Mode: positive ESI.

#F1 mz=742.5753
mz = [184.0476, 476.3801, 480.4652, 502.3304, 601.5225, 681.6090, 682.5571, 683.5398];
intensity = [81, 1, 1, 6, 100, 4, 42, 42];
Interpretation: Ion formula probably C42H81NO7P+. This scan alone may not settle the call. RT 20.2 min.

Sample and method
Organism: Homo sapiens
Acquired on: LTQ Orbitrap Velos
Study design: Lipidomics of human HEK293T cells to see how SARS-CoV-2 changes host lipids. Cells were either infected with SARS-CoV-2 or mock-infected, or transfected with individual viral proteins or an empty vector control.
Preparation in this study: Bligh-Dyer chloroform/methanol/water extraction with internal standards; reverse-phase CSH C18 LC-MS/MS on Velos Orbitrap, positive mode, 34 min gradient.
Treatment: viral protein orf10 plasmid
Strain: HEK293T
Material: cells
Time: 48 h
Dataset: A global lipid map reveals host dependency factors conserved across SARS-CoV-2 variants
